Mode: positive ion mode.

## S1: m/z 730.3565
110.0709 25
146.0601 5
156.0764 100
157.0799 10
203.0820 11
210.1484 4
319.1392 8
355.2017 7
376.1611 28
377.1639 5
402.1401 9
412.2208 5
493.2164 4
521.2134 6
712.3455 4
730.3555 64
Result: Small ions: 156.0764 C6H10N3O2+, 110.0709 C5H8N3+. Possible markers: 110.0709 (histidine immonium). Tentative formulas, best first: C37H52N3O12+ (95% of fragment height). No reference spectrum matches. RT = 333 s

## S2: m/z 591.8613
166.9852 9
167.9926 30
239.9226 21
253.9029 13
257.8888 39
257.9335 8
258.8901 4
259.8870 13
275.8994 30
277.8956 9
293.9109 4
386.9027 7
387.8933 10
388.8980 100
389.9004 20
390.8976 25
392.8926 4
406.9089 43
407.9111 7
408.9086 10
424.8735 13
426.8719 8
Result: Reads as inorganic or metal-containing ion. RT = 267 s

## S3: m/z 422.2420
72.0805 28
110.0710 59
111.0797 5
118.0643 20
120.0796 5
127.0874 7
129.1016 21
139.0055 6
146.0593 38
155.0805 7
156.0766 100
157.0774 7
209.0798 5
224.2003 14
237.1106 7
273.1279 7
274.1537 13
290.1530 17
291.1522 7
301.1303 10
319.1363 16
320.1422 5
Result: Small ions: 156.0766 C6H10N3O2+, 118.0643 C8H8N+, 110.0710 C5H8N3+, 72.0805 C4H10N+. Possible markers: 110.0710 (histidine immonium). No confident formula. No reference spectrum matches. RT = 335 s

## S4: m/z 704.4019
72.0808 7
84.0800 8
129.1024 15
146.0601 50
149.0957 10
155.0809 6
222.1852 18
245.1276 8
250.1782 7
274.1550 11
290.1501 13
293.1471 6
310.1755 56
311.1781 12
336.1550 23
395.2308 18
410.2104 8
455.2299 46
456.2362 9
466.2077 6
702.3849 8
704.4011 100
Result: Small ions: 149.0957 C10H13O+, 129.1024 C6H13N2O+, 84.0800 C5H10N+, 72.0808 C4H10N+. Possible markers: 84.0800 (lysine or pipecolate immonium). No confident formula. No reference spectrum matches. RT = 346 s

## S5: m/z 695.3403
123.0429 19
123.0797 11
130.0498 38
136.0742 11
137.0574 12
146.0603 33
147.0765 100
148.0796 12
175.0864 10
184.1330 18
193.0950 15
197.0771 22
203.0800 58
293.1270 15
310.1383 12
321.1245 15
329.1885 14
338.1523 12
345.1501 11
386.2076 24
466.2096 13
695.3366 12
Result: Small ions: 147.0765 C5H11N2O3+, 130.0498 C5H8NO3+. No confident formula. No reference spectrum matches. RT = 330 s

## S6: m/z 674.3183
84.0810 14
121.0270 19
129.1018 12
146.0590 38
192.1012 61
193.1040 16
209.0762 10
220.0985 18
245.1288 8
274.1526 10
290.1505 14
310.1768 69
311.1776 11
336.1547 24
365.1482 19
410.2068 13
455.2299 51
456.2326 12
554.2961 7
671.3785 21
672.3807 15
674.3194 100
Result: Small ions: 84.0810 C5H10N+. Possible markers: 84.0810 (lysine or pipecolate immonium). No confident formula. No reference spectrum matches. RT = 297 s

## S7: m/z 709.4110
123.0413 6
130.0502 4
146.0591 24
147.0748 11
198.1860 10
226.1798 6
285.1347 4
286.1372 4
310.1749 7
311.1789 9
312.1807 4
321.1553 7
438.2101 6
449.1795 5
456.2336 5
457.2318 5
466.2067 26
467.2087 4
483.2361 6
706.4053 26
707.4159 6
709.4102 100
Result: Small ions: 130.0502 C5H8NO3+. No confident formula. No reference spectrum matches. RT = 345 s

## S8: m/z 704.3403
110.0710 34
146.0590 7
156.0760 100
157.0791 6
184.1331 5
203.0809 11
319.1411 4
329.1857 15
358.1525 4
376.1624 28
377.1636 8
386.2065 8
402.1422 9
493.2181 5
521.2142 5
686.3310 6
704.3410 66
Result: Small ions: 156.0760 C6H10N3O2+, 110.0710 C5H8N3+. Possible markers: 110.0710 (histidine immonium). No confident formula. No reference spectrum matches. RT = 314 s

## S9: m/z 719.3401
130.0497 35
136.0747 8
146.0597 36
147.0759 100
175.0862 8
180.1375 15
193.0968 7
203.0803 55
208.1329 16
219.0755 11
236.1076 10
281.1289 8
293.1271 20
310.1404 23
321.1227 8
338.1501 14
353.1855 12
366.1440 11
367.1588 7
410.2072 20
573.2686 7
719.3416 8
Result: Small ions: 147.0759 C5H11N2O3+, 130.0497 C5H8NO3+. Tentative formulas, best first: C36H51N2O13+ (100% of fragment height). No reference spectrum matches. RT = 333 s

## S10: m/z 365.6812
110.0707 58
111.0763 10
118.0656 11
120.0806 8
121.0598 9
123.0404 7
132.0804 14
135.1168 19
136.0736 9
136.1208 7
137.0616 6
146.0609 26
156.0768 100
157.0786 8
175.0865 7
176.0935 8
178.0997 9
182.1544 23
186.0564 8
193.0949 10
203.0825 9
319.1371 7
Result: Small ions: 135.1168 C10H15+, 132.0804 C9H10N+, 120.0806 C8H10N+, 118.0656 C8H8N+, 110.0707 C5H8N3+. Possible markers: 110.0707 (histidine immonium). No confident formula. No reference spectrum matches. RT = 334 s

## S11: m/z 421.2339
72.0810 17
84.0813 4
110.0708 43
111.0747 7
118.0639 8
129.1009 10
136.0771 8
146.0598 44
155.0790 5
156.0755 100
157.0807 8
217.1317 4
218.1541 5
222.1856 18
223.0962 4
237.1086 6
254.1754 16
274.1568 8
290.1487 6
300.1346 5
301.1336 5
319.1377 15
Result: Small ions: 110.0708 C5H8N3+, 72.0810 C4H10N+. Possible markers: 110.0708 (histidine immonium). No confident formula. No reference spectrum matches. RT = 322 s

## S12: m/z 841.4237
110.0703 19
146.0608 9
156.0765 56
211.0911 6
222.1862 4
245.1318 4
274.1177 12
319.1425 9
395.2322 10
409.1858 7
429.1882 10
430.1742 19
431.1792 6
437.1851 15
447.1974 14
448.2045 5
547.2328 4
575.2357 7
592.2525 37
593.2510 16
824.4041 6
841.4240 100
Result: Tentative composition C42H65O17+. This scan alone may not settle the call. RT = 338 s

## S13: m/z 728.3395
110.0711 28 C5H8N3+
156.0763 100 C6H10N3O2+
157.0801 6
180.1362 5
203.0816 7 C11H11N2O2+
319.1400 5 C15H19N4O4+
353.1843 5 C21H25N2O3+
376.1615 25 C17H22N5O5+
377.1650 6
402.1413 7
521.2141 5
728.3398 49 C38H46N7O8+ (precursor)
Result: Tentative composition C38H46N7O8+. RT = 319 s

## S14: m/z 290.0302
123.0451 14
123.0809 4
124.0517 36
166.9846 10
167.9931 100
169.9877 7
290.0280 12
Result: Tentative formulas, best first: C5H14N3O7P2+ (68% of fragment height). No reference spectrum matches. RT = 343 s

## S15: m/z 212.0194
124.0216 7 C6H6NS+ loss of C3H4OS
135.0124 14
136.0209 11 C7H6NS+ (piece *c1nc2ccccc2s1)
165.9775 20 C7H4NS2+ loss of C2H6O
167.9933 100 C7H6NS2+ loss of C2H4O
168.9956 7
169.9880 7
194.0081 17 C9H8NS2+ loss of H2O
Result: [M+H]+ of C9H9NOS2, probably 2-(1,3-benzothiazol-2-ylsulfanyl)ethanol, OCCSc1nc2ccccc2s1. RT = 289 s.
Ranked candidates for C9H9NOS2 [M+H]+: 2-(1,3-benzothiazol-2-ylsulfanyl)ethanol, OCCSc1nc2ccccc2s1 (0.73); 1-(1,3-benzothiazol-2-ylsulfanyl)ethanol, CC(O)Sc1nc2ccccc2s1 (0.03); 2-(2,1-benzothiazol-3-ylsulfanyl)ethanol, OCCSc1snc2ccccc12 (0.03); none of these (0.21)

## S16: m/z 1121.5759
129.0542 9 C6H9O3+
147.0635 14
149.1311 8
163.0608 10 C6H11O5+
177.1630 7 C13H21+
189.1661 11
201.1636 6 C15H21+
205.1580 25 C14H21O+
207.1742 15 C14H23O+
233.1889 18 C16H25O+
245.1887 8 C17H25O+
305.0857 7 C12H17O9+
381.3078 7
409.3441 12 C29H45O+
421.3465 77 C30H45O+
422.3497 22
439.3563 100 C30H47O2+
440.3591 33
457.3671 43 C30H49O3+
458.3682 12
597.3727 10
615.3876 11
Result: Tentatively CC1OC(OC2C(OC3C(OC4CCC5(C)C(CCC6(C)C5CC=C5C7CC(C)(C)C(O)C(OC8OC(CO)C(O)C(O)C8O)C7(C)CCC56C)C4(C)CO)OC(C(=O)O)C(O)C3O)OC(CO)C(O)C2O)C(O)C(O)C1O or a related isomer (C54H88O24, [M+H]+). Likely class: Prenol lipids. RT = 270 s

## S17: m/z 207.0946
92.0482 6
97.9379 4
109.0096 9 C6H5S+ loss of C5H10N2
124.0208 10 C6H6NS+ loss of C5H9N
136.0206 16 C7H6NS+ loss of C4H9N
150.0239 99 C7H6N2S+•
151.0314 100 C7H7N2S+ loss of C4H8
152.0356 5
163.0320 87 C8H7N2S+ loss of C3H8
164.0343 5
165.9788 6
177.0462 8
178.0548 22 C9H10N2S+•
179.0635 79 C9H11N2S+ loss of C2H4
180.0653 11
207.0950 63 C11H15N2S+ (precursor)
Result: [M+H]+ of C11H14N2S; best candidate, uncertain: N,N-diethyl-1,3-benzothiazol-2-amine, CCN(CC)c1nc2ccccc2s1. Likely class: Benzothiazoles. RT = 272 s.
Ranked candidates for C11H14N2S [M+H]+: N,N-diethyl-1,3-benzothiazol-2-amine, CCN(CC)c1nc2ccccc2s1 (0.66); none of these (0.34)

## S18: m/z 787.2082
127.0384 6 C6H7O3+
177.0534 55 C10H9O3+
178.0562 8
195.0647 4 C10H11O4+
287.0551 100 C15H11O6+
288.0588 11
321.0957 5 C16H17O7+
339.1060 16 C16H19O8+
Result: Tentatively COc1cc(C=CC(=O)OCC2OC(Oc3c(-c4ccc(O)cc4)oc4cc(OC5OC(CO)C(O)C(O)C5O)cc(O)c4c3=O)C(O)C(O)C2O)ccc1O or a related isomer (C37H38O19, [M+H]+). Likely class: Flavonoids. RT = 277 s.
Ranked candidates for C37H38O19 [M+H]+: COc1cc(C=CC(=O)OCC2OC(OC3C(Oc4c(-c5ccc(O)cc5)oc5cc(O)cc(O)c5c4=O)OC(CO)C(O)C3O)C(O)C(O)C2O)ccc1O (0.09); COc1cc(C=CC(=O)OCC2OC(Oc3c(-c4ccc(O)cc4)oc4cc(OC5OC(CO)C(O)C(O)C5O)cc(O)c4c3=O)C(O)C(O)C2O)ccc1O (0.05); COc1cc(C=CC(=O)OC2C(Oc3cc(O)c4c(=O)c(OC5OC(CO)C(O)C(O)C5O)c(-c5ccc(O)cc5)oc4c3)OC(CO)C(O)C2O)ccc1O (0.05); Allivictoside F, COc1cc(C=CC(=O)OC2C(Oc3c(-c4ccc(O)cc4)oc4cc(OC5OC(CO)C(O)C(O)C5O)cc(O)c4c3=O)OC(CO)C(O)C2O)ccc1O (0.04); none of these (0.77)

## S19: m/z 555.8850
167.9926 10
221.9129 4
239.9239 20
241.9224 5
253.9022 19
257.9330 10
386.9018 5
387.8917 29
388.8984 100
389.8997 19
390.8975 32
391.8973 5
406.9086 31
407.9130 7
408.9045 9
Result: Reads as inorganic or metal-containing ion. RT = 265 s

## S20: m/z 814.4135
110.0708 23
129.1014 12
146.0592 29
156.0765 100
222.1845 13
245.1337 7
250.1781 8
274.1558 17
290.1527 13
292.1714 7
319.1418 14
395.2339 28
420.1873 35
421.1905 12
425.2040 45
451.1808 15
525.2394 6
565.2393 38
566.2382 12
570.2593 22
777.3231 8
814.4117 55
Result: Small ions: 156.0765 C6H10N3O2+, 110.0708 C5H8N3+. Possible markers: 110.0708 (histidine immonium). No confident formula. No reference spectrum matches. RT = 340 s

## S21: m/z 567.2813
118.0648 15 C8H8N+
127.1117 17 C8H15O+
146.0595 100 C9H8NO+
147.0615 11
156.1387 17 C9H18NO+
175.0844 11
182.0802 10 C9H12NO3+
184.1329 28 C10H18NO2+
193.0963 10 C10H13N2O2+
203.0813 46 C11H11N2O2+
204.0855 10
219.0771 10
236.1064 31 C16H14NO+
237.1110 10
264.1020 10 C17H14NO2+
265.0857 22 C17H13O3+
282.1119 37 C17H16NO3+
293.1303 14
327.1325 19 C18H19N2O4+
329.1842 13 C19H25N2O3+
339.1370 14
384.1568 9
Result: Tentative composition C30H39N4O7+. RT = 345 s

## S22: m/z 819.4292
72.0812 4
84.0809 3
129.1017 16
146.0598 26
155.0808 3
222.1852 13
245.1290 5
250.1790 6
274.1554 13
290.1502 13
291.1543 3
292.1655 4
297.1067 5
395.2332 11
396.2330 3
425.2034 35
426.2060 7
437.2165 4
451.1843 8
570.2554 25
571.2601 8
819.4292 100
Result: Small ions: 84.0809 C5H10N+, 72.0812 C4H10N+. No confident formula. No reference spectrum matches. RT = 339 s

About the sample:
Source given for the study: food metagenome
Acquired on: maXis
Material: food and beverage
Method: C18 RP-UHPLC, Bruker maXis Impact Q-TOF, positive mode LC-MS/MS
Extract: ethanol
Data set: Global Foodomics dataset 3500
